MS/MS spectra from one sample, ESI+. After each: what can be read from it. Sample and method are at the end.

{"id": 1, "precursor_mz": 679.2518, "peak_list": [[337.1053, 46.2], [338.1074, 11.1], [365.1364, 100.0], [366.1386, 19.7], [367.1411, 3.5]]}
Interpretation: Formula candidates: C40H39O10+, score 0.12. Retention time: 564 s.

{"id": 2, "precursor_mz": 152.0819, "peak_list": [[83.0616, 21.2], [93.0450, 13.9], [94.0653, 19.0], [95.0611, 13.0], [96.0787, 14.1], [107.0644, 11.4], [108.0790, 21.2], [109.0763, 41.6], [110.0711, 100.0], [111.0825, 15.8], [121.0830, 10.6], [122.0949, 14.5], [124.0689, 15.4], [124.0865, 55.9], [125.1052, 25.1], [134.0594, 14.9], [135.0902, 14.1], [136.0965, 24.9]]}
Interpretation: Ion C7H10N3O+, likely [M+H]+ of C7H9N3O; structure open. Retention time: 728 s.
Fragment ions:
- 124.0865 = C6H10N3+ (CO lost)
- 110.0711 = C5H8N3+ (C2H2O lost)
- 109.0763 = C6H9N2+ (HNCO lost)
- 95.0611 = C5H7N2+ (C2H3NO lost)
- 94.0653 = C6H8N+ (CH2N2O lost)
- 93.0450 = C5H5N2+ (C2H5NO lost)
- 83.0616 = C4H7N2+ (C3H3NO lost)
Ranked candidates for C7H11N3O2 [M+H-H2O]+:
- 17% 1-Methyl-L-histidine, Cn1cnc(CC(N)C(=O)O)c1
- 83% not listed

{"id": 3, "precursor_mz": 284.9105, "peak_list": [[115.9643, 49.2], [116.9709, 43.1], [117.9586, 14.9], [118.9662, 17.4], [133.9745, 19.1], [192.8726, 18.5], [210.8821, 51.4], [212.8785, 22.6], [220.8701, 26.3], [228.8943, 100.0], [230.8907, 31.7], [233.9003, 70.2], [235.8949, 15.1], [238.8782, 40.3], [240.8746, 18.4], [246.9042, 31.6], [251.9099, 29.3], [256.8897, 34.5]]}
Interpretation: Likely inorganic or metal-containing ion. Retention time: 654 s.

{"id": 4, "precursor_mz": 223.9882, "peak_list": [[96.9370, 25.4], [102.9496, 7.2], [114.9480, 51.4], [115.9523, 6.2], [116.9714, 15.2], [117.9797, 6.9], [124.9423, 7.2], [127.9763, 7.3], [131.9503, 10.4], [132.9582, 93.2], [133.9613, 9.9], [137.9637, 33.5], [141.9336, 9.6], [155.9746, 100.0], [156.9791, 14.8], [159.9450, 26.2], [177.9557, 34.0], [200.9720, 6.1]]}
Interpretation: Likely inorganic or metal-containing ion. Retention time: 728 s.

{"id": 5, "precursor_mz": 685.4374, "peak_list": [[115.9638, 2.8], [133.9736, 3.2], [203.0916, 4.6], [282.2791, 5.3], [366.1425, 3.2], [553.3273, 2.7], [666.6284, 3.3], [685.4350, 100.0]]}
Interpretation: Ion formula probably C42H63NaO4P+. This ion alone may not settle the call. Retention time: 682 s.

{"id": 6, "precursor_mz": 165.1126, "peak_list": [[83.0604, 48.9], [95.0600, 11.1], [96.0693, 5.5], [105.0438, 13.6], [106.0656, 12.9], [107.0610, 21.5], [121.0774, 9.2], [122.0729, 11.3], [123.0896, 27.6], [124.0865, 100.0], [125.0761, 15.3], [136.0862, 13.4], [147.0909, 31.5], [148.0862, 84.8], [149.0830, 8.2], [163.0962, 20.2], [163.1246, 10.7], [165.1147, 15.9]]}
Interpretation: Ion formula probably C8H13N4+. Retention time: 731 s.
Fragment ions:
- 165.1147 = C8H13N4+ precursor
- 149.0830 = C7H9N4+ (CH4 lost)
- 148.0862 = C8H10N3+ (NH3 lost)
- 136.0862 = C7H10N3+ (CH3N lost)
- 124.0865 = C6H10N3+ (C2H3N lost)
- 122.0729 = C6H8N3+ (C2H5N lost)
- 121.0774 = C7H9N2+ (CH4N2 lost)
- 107.0610 = C6H7N2+ (C2H6N2 lost)
- 106.0656 = C7H8N+ (CH5N3 lost)
- 105.0438 = C6H5N2+ (C2H8N2 lost)
- 95.0600 = C5H7N2+ (C3H6N2 lost)
- 83.0604 = C4H7N2+ (C4H6N2 lost)

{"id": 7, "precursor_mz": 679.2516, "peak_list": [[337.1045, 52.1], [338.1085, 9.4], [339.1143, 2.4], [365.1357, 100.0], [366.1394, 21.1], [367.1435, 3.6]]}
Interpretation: Formula candidates: C40H39O10+, score 0.11. Retention time: 597 s.

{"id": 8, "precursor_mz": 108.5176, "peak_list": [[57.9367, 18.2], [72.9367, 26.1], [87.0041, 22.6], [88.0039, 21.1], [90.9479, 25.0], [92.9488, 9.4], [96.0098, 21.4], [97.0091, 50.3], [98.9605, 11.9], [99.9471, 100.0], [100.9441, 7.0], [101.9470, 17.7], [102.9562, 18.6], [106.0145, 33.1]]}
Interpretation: Likely inorganic or metal-containing ion. This scan alone may not settle the call. Retention time: 734 s.

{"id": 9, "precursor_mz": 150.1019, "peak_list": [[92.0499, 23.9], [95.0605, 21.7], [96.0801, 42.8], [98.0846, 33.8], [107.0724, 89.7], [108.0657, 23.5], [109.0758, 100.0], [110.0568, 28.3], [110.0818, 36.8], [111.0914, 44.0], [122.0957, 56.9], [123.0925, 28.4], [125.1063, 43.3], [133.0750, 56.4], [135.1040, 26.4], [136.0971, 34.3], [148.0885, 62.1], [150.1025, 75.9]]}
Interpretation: Ion formula probably C8H12N3+. Retention time: 732 s.
Fragment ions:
- 150.1025 = C8H12N3+ precursor
- 133.0750 = C8H9N2+ (NH3 lost)
- 123.0925 = C7H11N2+ (HCN lost)
- 111.0914 = C6H11N2+ (C2HN lost)
- 109.0758 = C6H9N2+ (C2H3N lost)
- 96.0801 = C6H10N+ (C2H2N2 lost)
- 95.0605 = C5H7N2+ (C3H5N lost)
- 92.0499 = C6H6N+ (C2H6N2 lost)

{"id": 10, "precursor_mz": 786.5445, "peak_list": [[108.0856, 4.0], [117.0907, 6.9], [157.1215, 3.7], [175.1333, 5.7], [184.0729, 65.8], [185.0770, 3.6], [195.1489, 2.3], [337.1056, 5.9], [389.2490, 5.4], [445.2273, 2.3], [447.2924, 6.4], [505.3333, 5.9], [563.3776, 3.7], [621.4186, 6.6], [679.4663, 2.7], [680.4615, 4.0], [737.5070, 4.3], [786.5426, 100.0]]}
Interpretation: Ion formula probably C44H78NNaO7P+. This ion alone may not settle the call. Retention time: 579 s.
Fragment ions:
- 786.5426 = C44H78NNaO7P+ precursor
- 175.1333 = C9H19O3+
- 157.1215 = C9H17O2+
- 117.0907 = C6H13O2+

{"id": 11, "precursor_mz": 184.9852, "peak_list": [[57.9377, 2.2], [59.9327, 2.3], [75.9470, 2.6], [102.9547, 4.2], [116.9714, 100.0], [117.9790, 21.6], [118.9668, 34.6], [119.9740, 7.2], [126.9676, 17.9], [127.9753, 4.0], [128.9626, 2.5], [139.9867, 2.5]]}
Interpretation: Likely inorganic or metal-containing ion. Retention time: 697 s.

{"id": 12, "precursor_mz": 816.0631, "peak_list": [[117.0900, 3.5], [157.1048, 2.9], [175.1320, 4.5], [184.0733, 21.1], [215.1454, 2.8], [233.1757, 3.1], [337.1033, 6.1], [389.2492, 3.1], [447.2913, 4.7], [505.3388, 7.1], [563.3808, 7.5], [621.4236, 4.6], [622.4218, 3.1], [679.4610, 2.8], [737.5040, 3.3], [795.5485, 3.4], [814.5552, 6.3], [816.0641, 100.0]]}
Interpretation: Unassigned. Retention time: 593 s.

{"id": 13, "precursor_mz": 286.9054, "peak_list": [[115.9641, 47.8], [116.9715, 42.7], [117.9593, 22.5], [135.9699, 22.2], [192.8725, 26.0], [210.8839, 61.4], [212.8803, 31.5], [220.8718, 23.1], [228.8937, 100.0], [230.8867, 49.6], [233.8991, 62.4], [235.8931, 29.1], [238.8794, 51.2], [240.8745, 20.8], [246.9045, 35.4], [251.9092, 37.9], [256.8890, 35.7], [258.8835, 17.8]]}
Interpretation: Likely inorganic or metal-containing ion. Retention time: 659 s.

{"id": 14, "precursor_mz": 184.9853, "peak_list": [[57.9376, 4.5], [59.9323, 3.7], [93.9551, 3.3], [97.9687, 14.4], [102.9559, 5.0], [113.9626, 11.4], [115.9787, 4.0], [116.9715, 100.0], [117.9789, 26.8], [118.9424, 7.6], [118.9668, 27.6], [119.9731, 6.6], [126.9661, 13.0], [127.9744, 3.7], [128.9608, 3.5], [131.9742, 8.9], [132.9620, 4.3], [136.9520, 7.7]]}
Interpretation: Likely inorganic or metal-containing ion. Retention time: 735 s.

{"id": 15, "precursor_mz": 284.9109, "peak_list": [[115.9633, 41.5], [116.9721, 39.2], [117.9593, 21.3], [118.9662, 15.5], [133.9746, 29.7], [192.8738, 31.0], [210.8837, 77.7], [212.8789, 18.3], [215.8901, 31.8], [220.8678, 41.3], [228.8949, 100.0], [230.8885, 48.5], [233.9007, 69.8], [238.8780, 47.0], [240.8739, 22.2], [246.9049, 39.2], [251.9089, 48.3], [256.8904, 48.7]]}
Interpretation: Likely inorganic or metal-containing ion. Retention time: 702 s.

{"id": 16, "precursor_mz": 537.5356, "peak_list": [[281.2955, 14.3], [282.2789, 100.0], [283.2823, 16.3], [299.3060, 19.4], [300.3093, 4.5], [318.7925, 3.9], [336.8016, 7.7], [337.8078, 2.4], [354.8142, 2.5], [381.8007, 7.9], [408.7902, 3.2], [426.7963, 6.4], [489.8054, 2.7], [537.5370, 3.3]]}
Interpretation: [M+H]+ of C34H68N2O2; a weak lead is N-[2-(hexadecanoylamino)ethyl]hexadecanamide, CCCCCCCCCCCCCCCC(=O)NCCNC(=O)CCCCCCCCCCCCCCC or something close to it. This scan alone may not settle the call. Retention time: 679 s.
Fragment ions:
- 537.5370 = C34H69N2O2+ precursor
- 299.3060 = C18H39N2O+
- 282.2789 = C18H36NO+
- 281.2955 = C18H37N2+
Ranked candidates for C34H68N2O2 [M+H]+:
- 53% N-[2-(hexadecanoylamino)ethyl]hexadecanamide, CCCCCCCCCCCCCCCC(=O)NCCNC(=O)CCCCCCCCCCCCCCC
- 47% not listed

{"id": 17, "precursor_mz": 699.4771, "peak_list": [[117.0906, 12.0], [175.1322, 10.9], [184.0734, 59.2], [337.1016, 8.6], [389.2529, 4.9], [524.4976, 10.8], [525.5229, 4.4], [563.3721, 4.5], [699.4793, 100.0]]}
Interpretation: Ion formula probably C38H69NO8P+. The selected precursor is its M+1 isotope peak. Retention time: 542 s.

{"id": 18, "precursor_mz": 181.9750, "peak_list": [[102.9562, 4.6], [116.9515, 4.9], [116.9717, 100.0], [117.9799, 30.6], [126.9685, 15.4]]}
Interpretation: Likely inorganic or metal-containing ion. Retention time: 656 s.

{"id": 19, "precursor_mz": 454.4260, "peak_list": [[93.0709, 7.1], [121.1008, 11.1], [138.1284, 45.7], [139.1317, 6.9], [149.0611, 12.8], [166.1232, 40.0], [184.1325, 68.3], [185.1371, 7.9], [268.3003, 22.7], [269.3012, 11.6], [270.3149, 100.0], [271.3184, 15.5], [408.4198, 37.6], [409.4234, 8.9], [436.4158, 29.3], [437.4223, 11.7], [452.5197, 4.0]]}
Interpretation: [M+H]+ of C28H55NO3; a weak lead is 10-(octadecylamino)-10-oxodecanoic acid, CCCCCCCCCCCCCCCCCCNC(=O)CCCCCCCCC(=O)O or something close to it. This scan alone may not settle the call. Retention time: 554 s.
Fragment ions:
- 436.4158 = C28H54NO2+ (H2O lost)
- 408.4198 = C27H54NO+ (CH2O2 lost)
- 270.3149 = C18H40N+
- 268.3003 = C18H38N+
- 184.1325 = C10H18NO2+
- 166.1232 = C10H16NO+
- 138.1284 = C9H16N+
- 121.1008 = C9H13+
- 93.0709 = C7H9+
Ranked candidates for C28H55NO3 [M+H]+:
- 63% 10-(octadecylamino)-10-oxodecanoic acid, CCCCCCCCCCCCCCCCCCNC(=O)CCCCCCCCC(=O)O
- 37% not listed

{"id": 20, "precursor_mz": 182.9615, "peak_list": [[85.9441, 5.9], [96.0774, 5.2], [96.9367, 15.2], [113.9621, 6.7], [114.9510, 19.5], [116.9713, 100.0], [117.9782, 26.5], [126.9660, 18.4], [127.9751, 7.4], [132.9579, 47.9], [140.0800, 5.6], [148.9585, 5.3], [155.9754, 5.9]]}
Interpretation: Likely inorganic or metal-containing ion. Retention time: 730 s.

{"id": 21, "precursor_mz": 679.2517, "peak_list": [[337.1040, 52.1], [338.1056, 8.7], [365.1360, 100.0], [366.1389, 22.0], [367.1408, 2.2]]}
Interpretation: Formula candidates: C40H39O10+, score 0.11. Retention time: 658 s.

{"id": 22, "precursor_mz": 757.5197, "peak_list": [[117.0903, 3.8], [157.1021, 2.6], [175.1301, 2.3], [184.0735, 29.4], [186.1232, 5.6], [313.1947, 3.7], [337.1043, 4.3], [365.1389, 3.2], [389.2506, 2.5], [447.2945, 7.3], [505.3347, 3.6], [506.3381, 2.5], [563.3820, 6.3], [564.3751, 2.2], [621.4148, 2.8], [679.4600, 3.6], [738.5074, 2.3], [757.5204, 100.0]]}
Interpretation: Ion formula probably C42H75N2NaO6P+. This ion alone may not settle the call. Retention time: 568 s.
Fragment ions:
- 757.5204 = C42H75N2NaO6P+ precursor
- 564.3751 = C30H56NNaO5P+
- 157.1021 = C12H13+
- 117.0903 = C6H13O2+

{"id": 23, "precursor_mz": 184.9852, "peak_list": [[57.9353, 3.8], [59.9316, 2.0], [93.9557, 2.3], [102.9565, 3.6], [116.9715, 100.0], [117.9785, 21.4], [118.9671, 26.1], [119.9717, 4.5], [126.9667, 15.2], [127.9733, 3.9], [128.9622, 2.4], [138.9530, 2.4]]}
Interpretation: Likely inorganic or metal-containing ion. Retention time: 662 s.

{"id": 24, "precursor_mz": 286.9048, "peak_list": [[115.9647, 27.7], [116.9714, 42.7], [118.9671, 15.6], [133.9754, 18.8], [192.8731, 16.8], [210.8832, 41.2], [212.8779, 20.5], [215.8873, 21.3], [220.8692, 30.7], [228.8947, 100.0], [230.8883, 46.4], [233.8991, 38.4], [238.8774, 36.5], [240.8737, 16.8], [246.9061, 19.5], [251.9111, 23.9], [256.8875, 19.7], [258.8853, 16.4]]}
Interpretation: Likely inorganic or metal-containing ion. Retention time: 708 s.

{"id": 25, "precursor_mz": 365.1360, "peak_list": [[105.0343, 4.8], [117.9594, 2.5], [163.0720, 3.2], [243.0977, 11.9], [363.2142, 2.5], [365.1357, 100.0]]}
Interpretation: Ion formula probably C20H22NaO5+. Retention time: 709 s.
Fragment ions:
- 365.1357 = C20H22NaO5+ precursor
- 243.0977 = C13H16NaO3+
- 163.0720 = C8H12NaO2+
- 105.0343 = C7H5O+

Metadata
Species: Homo sapiens
Instrument: maXis
Preparation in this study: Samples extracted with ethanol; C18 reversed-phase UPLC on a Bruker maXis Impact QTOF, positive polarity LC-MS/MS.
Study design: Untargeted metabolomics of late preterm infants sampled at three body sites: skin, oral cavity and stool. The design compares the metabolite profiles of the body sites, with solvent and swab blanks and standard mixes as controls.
Method: C18 RP-UPLC maXis Impact positive mode
Clinical group: healthy late preterm infant
Material: feces
Tags: SEED, untargeted metabolomics, skin, fecal, oral
